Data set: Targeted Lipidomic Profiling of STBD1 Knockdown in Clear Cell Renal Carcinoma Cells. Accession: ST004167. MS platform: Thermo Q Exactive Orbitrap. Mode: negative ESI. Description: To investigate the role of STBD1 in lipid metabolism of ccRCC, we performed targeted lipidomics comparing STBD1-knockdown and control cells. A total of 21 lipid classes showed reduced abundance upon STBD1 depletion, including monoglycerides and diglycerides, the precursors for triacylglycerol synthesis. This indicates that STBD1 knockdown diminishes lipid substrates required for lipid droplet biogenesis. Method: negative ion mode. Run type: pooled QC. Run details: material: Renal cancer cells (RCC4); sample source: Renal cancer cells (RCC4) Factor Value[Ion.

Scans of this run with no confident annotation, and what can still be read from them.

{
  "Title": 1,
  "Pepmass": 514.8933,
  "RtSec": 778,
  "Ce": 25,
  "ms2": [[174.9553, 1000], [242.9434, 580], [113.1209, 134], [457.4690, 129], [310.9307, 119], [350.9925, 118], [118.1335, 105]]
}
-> Reads as inorganic or metal-containing ion.

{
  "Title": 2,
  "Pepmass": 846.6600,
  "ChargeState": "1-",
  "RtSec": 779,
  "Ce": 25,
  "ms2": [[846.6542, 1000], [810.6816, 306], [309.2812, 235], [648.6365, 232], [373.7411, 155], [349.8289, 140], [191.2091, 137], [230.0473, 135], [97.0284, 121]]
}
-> Tentative composition C48H93ClNO8-. A better scan would help confirm this.

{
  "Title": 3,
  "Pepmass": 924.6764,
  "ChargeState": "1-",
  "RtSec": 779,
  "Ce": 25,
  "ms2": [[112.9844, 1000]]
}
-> The ion is C50H95NNaO12-. Another ion of the same compound would help confirm this.

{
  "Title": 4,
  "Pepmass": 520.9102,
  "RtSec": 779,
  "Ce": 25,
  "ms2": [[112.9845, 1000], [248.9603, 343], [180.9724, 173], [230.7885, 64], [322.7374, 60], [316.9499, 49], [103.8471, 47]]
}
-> Reads as inorganic or metal-containing ion.

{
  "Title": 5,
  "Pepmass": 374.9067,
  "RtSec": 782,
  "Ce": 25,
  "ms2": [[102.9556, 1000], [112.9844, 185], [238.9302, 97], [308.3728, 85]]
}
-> Probably not a sample metabolite as such: salt cluster ion, C5H5O10ClNa5-. A better scan would help confirm this.

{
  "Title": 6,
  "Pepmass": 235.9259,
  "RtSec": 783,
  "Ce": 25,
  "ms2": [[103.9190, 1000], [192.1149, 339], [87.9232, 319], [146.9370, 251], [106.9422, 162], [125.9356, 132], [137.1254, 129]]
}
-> Reads as inorganic or metal-containing ion. A better scan would help confirm this.

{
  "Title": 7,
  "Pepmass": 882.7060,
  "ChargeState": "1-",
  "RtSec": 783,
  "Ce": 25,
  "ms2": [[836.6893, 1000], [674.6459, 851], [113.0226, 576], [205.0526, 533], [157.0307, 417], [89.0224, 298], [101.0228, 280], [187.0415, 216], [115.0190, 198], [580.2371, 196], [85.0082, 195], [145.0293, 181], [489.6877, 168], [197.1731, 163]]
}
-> The ion is C51H96NO10-. A better scan would help confirm this.

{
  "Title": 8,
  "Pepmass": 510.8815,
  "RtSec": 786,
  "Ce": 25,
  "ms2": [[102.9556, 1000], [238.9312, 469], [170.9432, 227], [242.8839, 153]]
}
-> Reads as inorganic or metal-containing ion.

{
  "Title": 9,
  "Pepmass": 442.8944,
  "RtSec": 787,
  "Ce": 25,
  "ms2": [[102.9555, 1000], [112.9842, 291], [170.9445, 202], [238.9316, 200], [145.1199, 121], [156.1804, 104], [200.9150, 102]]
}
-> Reads as inorganic or metal-containing ion.

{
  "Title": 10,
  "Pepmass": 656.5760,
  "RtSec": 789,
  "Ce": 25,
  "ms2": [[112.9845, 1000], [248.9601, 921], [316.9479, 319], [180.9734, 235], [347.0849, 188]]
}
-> Reads as inorganic or metal-containing ion.

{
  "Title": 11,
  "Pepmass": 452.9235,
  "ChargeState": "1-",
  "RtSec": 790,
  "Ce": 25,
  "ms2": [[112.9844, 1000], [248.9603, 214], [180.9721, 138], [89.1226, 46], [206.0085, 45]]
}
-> Reads as inorganic or metal-containing ion.

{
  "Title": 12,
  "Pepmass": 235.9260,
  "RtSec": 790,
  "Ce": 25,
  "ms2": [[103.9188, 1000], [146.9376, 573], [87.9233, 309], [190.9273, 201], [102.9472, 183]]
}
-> Reads as inorganic or metal-containing ion.

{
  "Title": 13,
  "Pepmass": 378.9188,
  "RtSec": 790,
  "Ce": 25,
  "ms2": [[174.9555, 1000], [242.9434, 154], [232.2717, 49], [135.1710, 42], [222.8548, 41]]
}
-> Reads as inorganic or metal-containing ion.

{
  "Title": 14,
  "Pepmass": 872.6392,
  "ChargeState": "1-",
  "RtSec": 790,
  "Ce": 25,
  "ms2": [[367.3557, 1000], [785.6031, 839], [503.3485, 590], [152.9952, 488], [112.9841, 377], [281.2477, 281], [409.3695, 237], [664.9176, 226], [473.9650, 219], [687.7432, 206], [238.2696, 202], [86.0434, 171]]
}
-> The ion is C48H91NO10P-.

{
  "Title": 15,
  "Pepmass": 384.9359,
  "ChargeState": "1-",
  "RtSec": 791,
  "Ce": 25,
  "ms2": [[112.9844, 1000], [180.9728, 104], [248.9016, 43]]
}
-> Probably not a sample metabolite as such: salt cluster ion, C6O6F9Na2-.
